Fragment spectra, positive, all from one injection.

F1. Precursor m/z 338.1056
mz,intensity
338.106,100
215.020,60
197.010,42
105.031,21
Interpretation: Best ion formula, uncertain: C18H18NaO5+. What was isolated is the M+1 isotope of that ion. Eluted at 293 s.

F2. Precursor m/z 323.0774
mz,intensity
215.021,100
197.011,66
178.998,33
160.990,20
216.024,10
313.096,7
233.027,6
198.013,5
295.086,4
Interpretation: Reads as metal adduct ion. Eluted at 280 s.

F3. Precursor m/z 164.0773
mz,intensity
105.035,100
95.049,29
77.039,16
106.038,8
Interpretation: Ion formula C10H11O2+; adduct and structure open. What was isolated is the M+1 isotope of that ion. Eluted at 273 s.

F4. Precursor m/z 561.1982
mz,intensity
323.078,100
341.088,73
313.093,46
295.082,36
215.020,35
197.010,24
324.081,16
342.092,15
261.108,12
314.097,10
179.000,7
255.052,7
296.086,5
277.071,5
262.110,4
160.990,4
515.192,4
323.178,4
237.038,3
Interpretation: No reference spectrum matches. Tentative formulas, best first: C29H29N4O8+, score 0.21. Eluted at 278 s.

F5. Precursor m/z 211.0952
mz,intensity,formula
105.033,100,C7H5O+ benzoyl
149.059,43,C9H9O2+ (*CCOC(=O)c1ccccc1)
95.050,12,C6H7O+
150.062,7,
106.036,6,
77.040,6,C6H5+ phenyl
Interpretation: Likely 2-(2-Hydroxyethoxy)ethyl benzoate, O=C(OCCOCCO)c1ccccc1 (C11H14O4, [M+H]+). Class: Benzene and substituted derivatives. Eluted at 248 s.
Chance of each structure for C11H14O4 [M+H]+: 2-(2-Hydroxyethoxy)ethyl benzoate, O=C(OCCOCCO)c1ccccc1: 75%; not listed: 25%

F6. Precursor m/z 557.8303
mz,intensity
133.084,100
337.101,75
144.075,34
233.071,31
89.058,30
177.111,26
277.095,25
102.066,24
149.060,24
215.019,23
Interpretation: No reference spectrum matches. No formula scored well. By mass alone: 144.075 C5H10N3O2+, 89.058 C4H9O2+. Eluted at 241 s.

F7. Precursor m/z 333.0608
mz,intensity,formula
149.059,100,
105.033,30,
150.062,15,
215.023,8,
197.010,6,C4H6N4NaO2S+
333.058,5,
Interpretation: Likely Sulfadimethoxine, COc1cc(NS(=O)(=O)c2ccc(N)cc2)nc(OC)n1 (C12H14N4O4S, [M+Na]+). Class: Benzene and substituted derivatives. Another ion of the same compound would help confirm this. Eluted at 232 s.

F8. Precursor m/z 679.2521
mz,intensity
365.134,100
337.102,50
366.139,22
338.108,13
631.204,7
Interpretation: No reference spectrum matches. Tentative formulas, best first: C40H39O10+, score 0.14. Eluted at 247 s.

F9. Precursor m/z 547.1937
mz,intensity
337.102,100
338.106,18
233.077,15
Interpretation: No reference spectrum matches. Tentative formulas, best first: C26H31N2O11+, score 0.08. Eluted at 260 s.

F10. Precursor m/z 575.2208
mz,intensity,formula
337.102,100,C18H18NaO5+
261.108,42,C13H18NaO4+
338.107,20,
365.133,16,C20H22NaO5+
262.112,7,
366.141,4,
Interpretation: Best ion formula, uncertain: C31H36NaO9+. Eluted at 296 s.

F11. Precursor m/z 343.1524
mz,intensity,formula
163.074,100,C10H11O2+
105.033,91,C7H5O+
215.020,11,
164.077,9,
285.071,6,
106.037,5,
Interpretation: Tentatively Di(propylene glycol) dibenzoate, CC(COCC(C)OC(=O)c1ccccc1)OC(=O)c1ccccc1 (C20H22O5, [M+H]+). Eluted at 239 s.
Chance of each structure for C20H22O5 [M+H]+: Di(propylene glycol) dibenzoate, CC(COCC(C)OC(=O)c1ccccc1)OC(=O)c1ccccc1: 61%; 2-(2-benzoyloxypropoxy)propyl benzoate, CC(COC(=O)c1ccccc1)OCC(C)OC(=O)c1ccccc1: 11%; 3-(3-benzoyloxypropoxy)propyl benzoate, O=C(OCCCOCCCOC(=O)c1ccccc1)c1ccccc1: 10%; 2-(1-benzoyloxypropan-2-yloxy)propyl benzoate, CC(COC(=O)c1ccccc1)OC(C)COC(=O)c1ccccc1: 9%; not listed: 9%

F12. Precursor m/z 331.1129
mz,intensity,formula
149.058,100,C7H10NaO2+
105.032,26,
331.113,13,C16H20NaO6+ (precursor)
150.061,7,
Interpretation: Likely formula C16H20O6 ([M+Na]+, ion C16H20NaO6+). Eluted at 286 s.
Chance of each structure for C16H20O6 [M+Na]+: 2-[2-(2-prop-2-enoyloxyethoxy)ethoxy]ethyl benzoate, C=CC(=O)OCCOCCOCCOC(=O)c1ccccc1: 9%; CCOC(=O)CC1(C2(c3ccccc3)OCCO2)OCCO1: 8%; not listed: 83%

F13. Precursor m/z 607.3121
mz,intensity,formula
387.203,100,C20H27N4O4+
369.192,58,
366.136,24,C21H20NO5+
388.207,21,
351.182,14,
365.133,14,C17H21N2O7+
370.195,12,
287.115,10,
261.104,7,C17H13N2O+
367.138,6,
607.309,6,C33H43N4O7+ (precursor)
247.082,5,
269.105,4,
Interpretation: Likely formula C33H42N4O7 ([M+H]+, ion C33H43N4O7+). This scan alone may not settle the call. Eluted at 281 s.

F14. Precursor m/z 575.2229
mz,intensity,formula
337.103,100,C18H18NaO5+
261.108,30,C13H18NaO4+
338.107,20,
365.133,4,C20H22NaO5+
262.111,4,
Interpretation: Best ion formula, uncertain: C31H36NaO9+. Eluted at 265 s.

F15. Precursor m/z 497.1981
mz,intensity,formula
261.107,100,C13H18NaO4+
259.091,24,C13H16NaO4+
437.179,17,C20H30NaO9+
497.196,17,C22H34NaO11+ (precursor)
377.154,15,C18H26NaO7+
262.113,12,
438.179,7,
215.022,6,
175.108,6,C10H16NaO+
235.131,6,
317.133,5,C16H22NaO5+
357.133,4,C20H21O6+
313.095,4,
285.064,4,
303.024,3,
131.083,3,
Interpretation: Best ion formula, uncertain: C22H34NaO11+. This scan alone may not settle the call. Eluted at 292 s.

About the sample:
Organism: Homo sapiens
Acquired on: maXis
Preparation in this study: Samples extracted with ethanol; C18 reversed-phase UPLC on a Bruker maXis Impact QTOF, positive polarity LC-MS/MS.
Material: skin swab
Method: C18 RP-UPLC maXis Impact positive mode
Clinical group: healthy late preterm infant
Accession: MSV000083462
